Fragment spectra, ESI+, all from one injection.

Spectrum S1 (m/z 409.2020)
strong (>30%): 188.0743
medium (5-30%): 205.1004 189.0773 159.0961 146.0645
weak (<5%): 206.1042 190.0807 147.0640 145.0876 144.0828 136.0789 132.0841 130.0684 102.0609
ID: Ranked ion formulas (unconfirmed): C17H33N2O7S+, score 0.25. Retention 1.9 min.

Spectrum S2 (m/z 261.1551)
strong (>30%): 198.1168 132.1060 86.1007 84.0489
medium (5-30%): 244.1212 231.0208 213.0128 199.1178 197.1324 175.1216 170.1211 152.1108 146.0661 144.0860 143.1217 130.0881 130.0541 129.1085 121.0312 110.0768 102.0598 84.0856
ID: Best ion formula, uncertain: C10H21N4O4+. The call may need more than this one scan. Some main peaks are unassigned, so the spectrum may be mixed. Retention 2.2 min.

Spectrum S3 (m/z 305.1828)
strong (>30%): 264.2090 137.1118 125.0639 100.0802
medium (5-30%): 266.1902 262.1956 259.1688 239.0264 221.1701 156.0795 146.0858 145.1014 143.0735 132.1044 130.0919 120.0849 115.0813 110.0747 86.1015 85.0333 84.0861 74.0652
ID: No confident match or formula. Retention 2.4 min.

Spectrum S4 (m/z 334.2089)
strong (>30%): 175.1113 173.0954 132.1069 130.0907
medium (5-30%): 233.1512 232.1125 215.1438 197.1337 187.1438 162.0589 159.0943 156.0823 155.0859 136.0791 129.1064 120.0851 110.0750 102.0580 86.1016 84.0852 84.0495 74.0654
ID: Not annotated. Retention 2.5 min.

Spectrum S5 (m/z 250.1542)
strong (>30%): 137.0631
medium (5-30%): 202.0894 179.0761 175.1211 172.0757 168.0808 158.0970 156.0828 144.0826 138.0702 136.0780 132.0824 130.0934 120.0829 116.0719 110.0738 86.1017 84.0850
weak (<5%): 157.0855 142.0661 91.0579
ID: No confident match or formula. Retention 2.5 min.

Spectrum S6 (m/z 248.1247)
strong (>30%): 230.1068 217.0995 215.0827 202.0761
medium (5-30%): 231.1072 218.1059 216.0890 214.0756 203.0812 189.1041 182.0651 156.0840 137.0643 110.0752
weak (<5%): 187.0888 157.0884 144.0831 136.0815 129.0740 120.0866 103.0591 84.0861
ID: Reads as metal adduct ion. Confidence 0.51. Retention 2.6 min.

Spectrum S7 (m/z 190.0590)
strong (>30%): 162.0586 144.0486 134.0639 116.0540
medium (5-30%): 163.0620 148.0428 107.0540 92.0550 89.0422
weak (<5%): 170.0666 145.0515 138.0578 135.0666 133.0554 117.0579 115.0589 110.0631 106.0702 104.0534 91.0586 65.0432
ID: Reads as aluminium adduct ion (AlC10H11O2+). Confidence 0.58. Retention 2.7 min.

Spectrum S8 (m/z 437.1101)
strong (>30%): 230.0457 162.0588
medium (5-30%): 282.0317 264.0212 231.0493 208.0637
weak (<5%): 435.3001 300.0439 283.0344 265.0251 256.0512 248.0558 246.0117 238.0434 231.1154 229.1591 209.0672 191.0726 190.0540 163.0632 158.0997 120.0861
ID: Unknown. Retention 2.7 min.

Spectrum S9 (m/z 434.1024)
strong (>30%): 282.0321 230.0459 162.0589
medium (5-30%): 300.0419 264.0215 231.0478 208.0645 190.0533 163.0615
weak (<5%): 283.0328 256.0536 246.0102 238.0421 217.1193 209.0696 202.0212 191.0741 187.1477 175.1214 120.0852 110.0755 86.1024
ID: Ranked ion formulas (unconfirmed): C19H20N3O7S+, score 0.19. Retention 2.8 min.

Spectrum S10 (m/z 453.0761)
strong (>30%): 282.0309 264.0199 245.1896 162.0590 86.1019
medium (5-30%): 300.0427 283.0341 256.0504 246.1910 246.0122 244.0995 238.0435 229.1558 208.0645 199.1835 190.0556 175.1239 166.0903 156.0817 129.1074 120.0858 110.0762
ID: Not annotated. Retention 2.8 min.

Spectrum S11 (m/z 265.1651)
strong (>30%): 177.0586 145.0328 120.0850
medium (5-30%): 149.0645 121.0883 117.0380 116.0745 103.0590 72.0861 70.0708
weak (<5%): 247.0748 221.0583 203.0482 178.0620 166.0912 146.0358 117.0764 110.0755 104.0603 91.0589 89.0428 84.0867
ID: Best ion formula, uncertain: C13H21N4O2+. The call may need more than this one scan. Some main peaks are unassigned, so the spectrum may be mixed. Retention 2.9 min.

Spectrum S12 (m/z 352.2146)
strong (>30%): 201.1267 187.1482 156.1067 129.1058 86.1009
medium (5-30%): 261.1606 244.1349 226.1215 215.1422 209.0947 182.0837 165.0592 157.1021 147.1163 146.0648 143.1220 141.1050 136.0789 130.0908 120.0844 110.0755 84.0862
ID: Not annotated. Retention 2.9 min.

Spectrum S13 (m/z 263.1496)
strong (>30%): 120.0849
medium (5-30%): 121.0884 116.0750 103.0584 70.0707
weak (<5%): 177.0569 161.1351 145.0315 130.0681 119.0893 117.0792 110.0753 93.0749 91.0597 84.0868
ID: Best ion formula, uncertain: C12H23O6+. The call may need more than this one scan. Some main peaks are unassigned, so the spectrum may be mixed. Retention 2.9 min.

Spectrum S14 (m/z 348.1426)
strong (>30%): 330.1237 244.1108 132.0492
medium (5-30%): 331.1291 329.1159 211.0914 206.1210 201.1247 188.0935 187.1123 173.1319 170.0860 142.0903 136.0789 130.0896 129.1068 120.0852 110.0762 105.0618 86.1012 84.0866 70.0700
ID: Reads as calcium adduct ion (CaC13H28N2O4S+). Confidence 0.51. Retention 3.0 min.

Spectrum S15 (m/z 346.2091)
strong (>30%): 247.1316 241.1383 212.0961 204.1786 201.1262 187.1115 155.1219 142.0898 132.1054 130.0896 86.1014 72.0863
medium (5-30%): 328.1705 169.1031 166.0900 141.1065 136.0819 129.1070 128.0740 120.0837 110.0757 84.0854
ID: No confident match or formula. Retention 3.1 min.

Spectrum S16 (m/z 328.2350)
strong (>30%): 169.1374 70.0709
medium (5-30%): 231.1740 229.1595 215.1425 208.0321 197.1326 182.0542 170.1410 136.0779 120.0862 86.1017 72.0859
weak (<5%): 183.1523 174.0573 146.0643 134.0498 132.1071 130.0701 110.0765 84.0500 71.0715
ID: Best ion formula, uncertain: C14H34NO7+. The call may need more than this one scan. Some main peaks are unassigned, so the spectrum may be mixed. Retention 3.1 min.

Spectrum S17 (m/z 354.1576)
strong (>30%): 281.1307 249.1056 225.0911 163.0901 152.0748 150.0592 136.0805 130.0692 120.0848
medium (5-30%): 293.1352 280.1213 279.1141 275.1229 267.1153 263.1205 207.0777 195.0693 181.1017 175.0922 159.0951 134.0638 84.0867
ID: No confident match or formula. Retention 3.2 min.

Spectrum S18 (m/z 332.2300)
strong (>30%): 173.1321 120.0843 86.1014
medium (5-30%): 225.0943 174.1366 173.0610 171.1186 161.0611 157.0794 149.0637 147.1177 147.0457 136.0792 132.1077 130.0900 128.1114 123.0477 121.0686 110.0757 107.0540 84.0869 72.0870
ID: Not annotated. Retention 3.3 min.

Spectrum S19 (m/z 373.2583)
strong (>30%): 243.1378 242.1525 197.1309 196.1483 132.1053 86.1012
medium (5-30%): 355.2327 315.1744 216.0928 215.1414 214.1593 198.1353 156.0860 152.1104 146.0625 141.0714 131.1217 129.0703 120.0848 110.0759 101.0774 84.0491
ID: No annotation. Retention 3.4 min.

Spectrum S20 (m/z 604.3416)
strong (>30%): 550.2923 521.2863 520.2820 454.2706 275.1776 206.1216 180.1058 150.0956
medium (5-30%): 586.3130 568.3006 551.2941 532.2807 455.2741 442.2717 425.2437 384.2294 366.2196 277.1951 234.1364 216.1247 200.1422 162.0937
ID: Ranked ion formulas (unconfirmed): C32H50N3O6S+, score 0.10. Retention 3.4 min.

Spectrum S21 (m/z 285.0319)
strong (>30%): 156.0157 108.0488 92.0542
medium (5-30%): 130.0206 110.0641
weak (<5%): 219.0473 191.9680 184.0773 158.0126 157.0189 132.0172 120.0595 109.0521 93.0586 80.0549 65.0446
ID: Ranked ion formulas (unconfirmed): C7H14N2O6PS+, score 0.13. Retention 3.5 min.

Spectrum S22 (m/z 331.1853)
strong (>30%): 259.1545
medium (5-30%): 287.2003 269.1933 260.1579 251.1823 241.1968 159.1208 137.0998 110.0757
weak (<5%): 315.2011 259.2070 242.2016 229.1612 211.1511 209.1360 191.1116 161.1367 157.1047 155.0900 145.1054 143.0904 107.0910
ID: Ranked ion formulas (unconfirmed): C19H27N2OS+, score 0.14. Retention 3.8 min.

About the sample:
Species: Mus musculus
Mass spectrometer: impact
Sample: treatment: uninfected control; health: healthy; material: feces; method: LC-MS C18 positive ESI, maXis Impact; latitude and longitude as deposited: 32.84 N, 117.26 W; extract: 50% methanol; infection phase: post; time: day 28 post-infection
Keywords: Chagas, fecal, Trypanosoma cruzi
MassIVE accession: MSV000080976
